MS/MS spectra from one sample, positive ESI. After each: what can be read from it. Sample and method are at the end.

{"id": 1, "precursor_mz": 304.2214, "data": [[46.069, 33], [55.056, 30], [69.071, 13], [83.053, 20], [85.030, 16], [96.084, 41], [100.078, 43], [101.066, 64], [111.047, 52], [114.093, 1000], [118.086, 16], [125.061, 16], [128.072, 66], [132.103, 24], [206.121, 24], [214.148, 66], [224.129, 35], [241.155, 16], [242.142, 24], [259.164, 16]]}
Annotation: Peaks explained: 128.072 C6H10NO2+, 114.093 C6H12NO+. Ion formula probably C14H30N3O4+. Eluted at 308 s.

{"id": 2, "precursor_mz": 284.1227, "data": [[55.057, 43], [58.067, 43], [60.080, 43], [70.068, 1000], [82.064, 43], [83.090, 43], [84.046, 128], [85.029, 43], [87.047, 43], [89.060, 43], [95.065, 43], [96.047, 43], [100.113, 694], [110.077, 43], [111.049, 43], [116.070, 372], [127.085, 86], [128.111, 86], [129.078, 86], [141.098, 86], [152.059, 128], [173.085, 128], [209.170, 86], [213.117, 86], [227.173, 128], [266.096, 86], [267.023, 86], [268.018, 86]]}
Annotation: Composition C12H18N3O5+; not identified further. This scan alone may not settle the call. Eluted at 308 s.

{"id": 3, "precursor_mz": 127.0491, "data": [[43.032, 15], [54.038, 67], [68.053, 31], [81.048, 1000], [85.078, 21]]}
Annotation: Composition C5H7N2O2+; not identified further. Much of the strong signal is not assigned to this ion. Eluted at 307 s.

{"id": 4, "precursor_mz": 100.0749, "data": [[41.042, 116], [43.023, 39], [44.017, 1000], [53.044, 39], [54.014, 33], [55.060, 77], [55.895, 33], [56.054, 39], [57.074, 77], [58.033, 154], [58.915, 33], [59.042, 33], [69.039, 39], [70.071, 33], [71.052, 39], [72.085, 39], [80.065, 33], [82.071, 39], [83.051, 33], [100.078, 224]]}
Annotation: Composition C5H10NO+; not identified further. May be an in-source fragment. Much of the strong signal is not assigned to this ion. Eluted at 309 s.

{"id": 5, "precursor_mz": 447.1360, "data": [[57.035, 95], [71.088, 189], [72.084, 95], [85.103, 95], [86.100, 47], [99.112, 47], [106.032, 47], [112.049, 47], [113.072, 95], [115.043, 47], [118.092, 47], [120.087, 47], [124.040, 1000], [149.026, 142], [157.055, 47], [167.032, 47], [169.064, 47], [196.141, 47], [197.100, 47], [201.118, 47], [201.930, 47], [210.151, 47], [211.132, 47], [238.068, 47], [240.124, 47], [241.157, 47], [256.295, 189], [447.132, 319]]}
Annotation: Low-mass fragments fit 113.072 C5H9N2O+, 85.103 C6H13+, 57.035 C3H5O+. No confident formula. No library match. Eluted at 307 s.

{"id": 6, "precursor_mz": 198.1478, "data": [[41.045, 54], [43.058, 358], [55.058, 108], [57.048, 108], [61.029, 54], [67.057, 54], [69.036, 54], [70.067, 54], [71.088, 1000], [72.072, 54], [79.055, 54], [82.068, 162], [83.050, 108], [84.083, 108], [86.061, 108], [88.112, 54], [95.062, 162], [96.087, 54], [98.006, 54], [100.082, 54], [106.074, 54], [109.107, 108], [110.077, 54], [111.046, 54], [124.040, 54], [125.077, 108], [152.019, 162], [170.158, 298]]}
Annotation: Main product ions: 86.061 C4H8NO+, 84.083 C5H10N+, 83.050 C5H7O+, 79.055 C6H7+, 70.067 C4H8N+, 61.029 C2H5O2+. Ion formula probably C11H20NO2+. Much of the strong signal is not assigned to this ion. Eluted at 309 s.

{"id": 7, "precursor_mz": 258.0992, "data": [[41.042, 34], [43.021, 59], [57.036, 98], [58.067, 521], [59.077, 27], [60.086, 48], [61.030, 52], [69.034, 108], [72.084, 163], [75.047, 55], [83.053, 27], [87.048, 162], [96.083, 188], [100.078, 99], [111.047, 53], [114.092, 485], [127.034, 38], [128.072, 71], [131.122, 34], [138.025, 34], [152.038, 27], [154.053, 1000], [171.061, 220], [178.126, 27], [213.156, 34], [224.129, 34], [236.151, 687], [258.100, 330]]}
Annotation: Fragments: 154.053 C4H12NO3S+, 114.092 C6H12NO+, 58.067 C3H8N+. Ion formula probably C8H20NO6S+. Eluted at 308 s.
Structure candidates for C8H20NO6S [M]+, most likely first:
  0.15 C[N+](C)(CCS(=O)(=O)O)CC(O)C(O)CO (in silico)
  0.85 not listed

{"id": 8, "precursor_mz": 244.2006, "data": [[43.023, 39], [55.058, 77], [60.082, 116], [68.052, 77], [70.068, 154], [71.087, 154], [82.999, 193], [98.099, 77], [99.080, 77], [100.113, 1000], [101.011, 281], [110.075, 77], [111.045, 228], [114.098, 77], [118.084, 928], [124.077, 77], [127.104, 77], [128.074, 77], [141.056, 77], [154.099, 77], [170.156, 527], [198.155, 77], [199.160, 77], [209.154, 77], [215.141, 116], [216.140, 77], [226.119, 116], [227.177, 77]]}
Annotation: Ion formula probably C12H26N3O2+. This spectrum alone may not be enough to confirm it. Eluted at 307 s.
Structure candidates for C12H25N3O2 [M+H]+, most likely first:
  0.12 6-amino-N-(6-amino-6-oxohexyl)hexanamide, NCCCCCC(=O)NCCCCCC(N)=O (in silico)
  0.88 not listed

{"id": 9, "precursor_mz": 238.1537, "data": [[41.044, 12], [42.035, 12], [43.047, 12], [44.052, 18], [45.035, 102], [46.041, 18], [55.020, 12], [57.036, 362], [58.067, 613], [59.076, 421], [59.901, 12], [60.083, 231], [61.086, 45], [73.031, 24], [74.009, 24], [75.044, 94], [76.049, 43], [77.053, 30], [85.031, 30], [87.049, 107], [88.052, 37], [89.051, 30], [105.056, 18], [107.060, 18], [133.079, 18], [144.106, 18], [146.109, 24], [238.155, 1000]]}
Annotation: Low-mass fragments fit 75.044 C3H7O2+, 58.067 C3H8N+, 45.035 C2H5O+. No confident formula. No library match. Eluted at 309 s.

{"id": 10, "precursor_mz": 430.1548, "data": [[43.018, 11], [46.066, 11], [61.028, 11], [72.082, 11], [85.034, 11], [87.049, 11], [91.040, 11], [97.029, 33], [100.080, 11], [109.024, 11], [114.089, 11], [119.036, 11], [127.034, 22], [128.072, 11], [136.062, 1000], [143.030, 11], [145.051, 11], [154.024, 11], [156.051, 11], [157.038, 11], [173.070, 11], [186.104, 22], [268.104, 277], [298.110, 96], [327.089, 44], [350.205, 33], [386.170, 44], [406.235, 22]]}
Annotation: Precursor loses C6H10O5 to 268.104. [M+H]+ of C16H23N5O9; a weak lead is Nc1ncnc2c1ncn2C1OC(CO)C(OC2OC(CO)C(O)C(O)C2O)C1O or something close to it. Class: Purine nucleosides. Eluted at 308 s.
Structure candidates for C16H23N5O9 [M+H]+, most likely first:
  0.24 Nc1ncnc2c1ncn2C1OC(CO)C(OC2OC(CO)C(O)C(O)C2O)C1O
  0.07 Nc1ncnc2c1ncn2C1OC(COC2OC(CO)C(O)C(O)C2O)C(O)C1O (in silico)
  0.69 not listed

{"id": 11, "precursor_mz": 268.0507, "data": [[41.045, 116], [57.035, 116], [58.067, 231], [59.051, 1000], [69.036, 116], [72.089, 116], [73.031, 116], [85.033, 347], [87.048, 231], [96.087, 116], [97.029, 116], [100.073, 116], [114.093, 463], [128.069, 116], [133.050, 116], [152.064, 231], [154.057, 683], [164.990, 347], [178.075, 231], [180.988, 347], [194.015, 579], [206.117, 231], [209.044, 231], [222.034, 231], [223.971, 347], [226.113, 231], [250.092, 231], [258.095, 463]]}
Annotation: Composition C9H15KN3O2S+; not identified further. Another ion of the same compound would help confirm this. Eluted at 308 s.

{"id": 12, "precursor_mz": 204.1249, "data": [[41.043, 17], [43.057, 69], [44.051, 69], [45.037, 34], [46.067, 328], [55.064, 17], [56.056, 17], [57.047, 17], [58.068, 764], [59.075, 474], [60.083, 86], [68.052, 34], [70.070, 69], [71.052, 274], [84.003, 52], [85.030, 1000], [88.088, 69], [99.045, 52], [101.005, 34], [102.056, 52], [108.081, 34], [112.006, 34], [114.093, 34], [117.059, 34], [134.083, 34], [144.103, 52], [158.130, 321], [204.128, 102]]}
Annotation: Precursor loses C6H10O4 to 58.068. Low-mass fragments fit 85.030 C4H5O2+, 46.067 C2H8N+, 44.051 C2H6N+. No confident formula. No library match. Eluted at 307 s.

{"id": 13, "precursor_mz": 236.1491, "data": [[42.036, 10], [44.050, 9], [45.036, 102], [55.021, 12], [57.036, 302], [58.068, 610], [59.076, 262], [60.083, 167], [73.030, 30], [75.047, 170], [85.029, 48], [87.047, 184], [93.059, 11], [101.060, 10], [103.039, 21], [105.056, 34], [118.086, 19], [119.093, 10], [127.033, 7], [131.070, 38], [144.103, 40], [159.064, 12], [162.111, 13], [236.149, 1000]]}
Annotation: Ion formula probably C10H22NO5+. Another ion of the same compound would help confirm this. Much of the strong signal is not assigned to this ion. Eluted at 308 s.

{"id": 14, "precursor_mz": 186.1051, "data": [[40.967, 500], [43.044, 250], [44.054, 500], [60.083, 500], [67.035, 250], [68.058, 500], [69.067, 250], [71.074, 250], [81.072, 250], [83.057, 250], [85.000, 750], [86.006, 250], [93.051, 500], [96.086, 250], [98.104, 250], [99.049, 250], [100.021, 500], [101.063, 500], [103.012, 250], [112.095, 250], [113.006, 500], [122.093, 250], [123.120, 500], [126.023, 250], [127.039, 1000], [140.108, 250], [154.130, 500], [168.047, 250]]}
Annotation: Composition C8H16N3S+; not identified further. May be an in-source fragment. Much of the strong signal is not assigned to this ion. Eluted at 308 s.

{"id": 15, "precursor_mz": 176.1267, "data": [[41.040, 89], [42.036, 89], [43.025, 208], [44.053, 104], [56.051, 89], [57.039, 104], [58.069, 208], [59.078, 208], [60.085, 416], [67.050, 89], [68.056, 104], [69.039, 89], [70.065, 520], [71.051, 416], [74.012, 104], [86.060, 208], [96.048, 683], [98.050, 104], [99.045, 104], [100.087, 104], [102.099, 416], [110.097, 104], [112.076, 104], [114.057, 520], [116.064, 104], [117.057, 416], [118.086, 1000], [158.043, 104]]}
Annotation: Main product ions: 118.086 C5H12NO2+, 114.057 C5H8NO2+, 71.051 C4H7O+, 70.065 C4H8N+. Ion formula probably C8H18NO3+. Much of the strong signal is not assigned to this ion. Eluted at 307 s.

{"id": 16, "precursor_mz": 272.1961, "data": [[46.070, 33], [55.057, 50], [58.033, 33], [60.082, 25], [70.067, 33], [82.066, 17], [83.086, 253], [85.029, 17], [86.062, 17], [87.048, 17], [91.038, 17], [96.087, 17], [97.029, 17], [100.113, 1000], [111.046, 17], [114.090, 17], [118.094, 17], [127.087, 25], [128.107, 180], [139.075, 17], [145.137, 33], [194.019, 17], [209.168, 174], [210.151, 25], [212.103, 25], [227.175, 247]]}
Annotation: Likely formula C13H25N3O3 ([M+H]+, ion C13H26N3O3+). Eluted at 308 s.

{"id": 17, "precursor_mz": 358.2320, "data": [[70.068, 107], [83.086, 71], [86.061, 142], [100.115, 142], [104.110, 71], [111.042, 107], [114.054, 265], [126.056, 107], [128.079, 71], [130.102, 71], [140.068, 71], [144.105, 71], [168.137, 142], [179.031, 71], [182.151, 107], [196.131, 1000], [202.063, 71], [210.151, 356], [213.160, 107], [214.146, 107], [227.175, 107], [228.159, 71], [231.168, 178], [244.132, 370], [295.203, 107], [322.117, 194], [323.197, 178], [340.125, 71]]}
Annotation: Precursor loses H2O + NH3 to 323.197. Assigned ions: 244.132 C10H18N3O4+, 210.151 C12H20NO2+, 196.131 C6H18N3O4+, 114.054 C5H8NO2+. Likely formula C17H31N3O5 ([M+H]+, ion C17H32N3O5+). Eluted at 309 s.

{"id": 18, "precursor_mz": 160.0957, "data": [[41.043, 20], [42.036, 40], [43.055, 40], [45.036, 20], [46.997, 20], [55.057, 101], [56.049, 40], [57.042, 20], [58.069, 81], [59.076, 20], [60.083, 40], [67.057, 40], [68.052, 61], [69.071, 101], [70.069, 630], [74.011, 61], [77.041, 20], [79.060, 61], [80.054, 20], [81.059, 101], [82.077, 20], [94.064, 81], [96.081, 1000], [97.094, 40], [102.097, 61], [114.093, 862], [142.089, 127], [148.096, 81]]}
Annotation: Precursor loses CH2O2 + H2O to 96.081. Likely formula C7H13NO3 ([M+H]+, ion C7H14NO3+). This scan alone may not settle the call. Eluted at 309 s.
Structure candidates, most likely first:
  0.42 Betonicine, C[N+]1(C)CC(O)CC1C(=O)[O-] as [M+H]+
  0.20 4-hydroxy-1,1-dimethyl-3-pyrrolidin-1-iumcarboxylic acid, C[N+]1(C)CC(O)C(C(=O)O)C1 as [M]+
  0.03 4-(ethylamino)oxolane-3-carboxylic acid, CCNC1COCC1C(=O)O as [M+H]+
  0.35 not listed

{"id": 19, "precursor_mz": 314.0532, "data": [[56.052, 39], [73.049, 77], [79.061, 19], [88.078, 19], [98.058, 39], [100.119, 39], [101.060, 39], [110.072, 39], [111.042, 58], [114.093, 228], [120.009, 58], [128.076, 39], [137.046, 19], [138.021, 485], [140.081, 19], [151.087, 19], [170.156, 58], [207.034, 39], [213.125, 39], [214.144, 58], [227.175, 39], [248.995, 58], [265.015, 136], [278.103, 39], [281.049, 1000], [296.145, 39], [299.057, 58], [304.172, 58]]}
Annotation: Precursor loses C6H8O6 to 138.021. Low-mass fragments fit 114.093 C6H12NO+. No confident formula. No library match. Eluted at 308 s.

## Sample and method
Sample origin: Haliotis discus hannai
MS platform: ABI Sciex 5600 TripleTOF
Sample: material: hepatopancreas; acclimation: 30 °C for 62 days; method: positive ion mode, HILIC; treatment: 31 °C acute heat for 3 hours; heat exposure: group H exposure to 31°C for 3hours; chromatography: HILIC; Acquity UPLC BEH Amide (100 x 2.1mm, 1.7µm)
Data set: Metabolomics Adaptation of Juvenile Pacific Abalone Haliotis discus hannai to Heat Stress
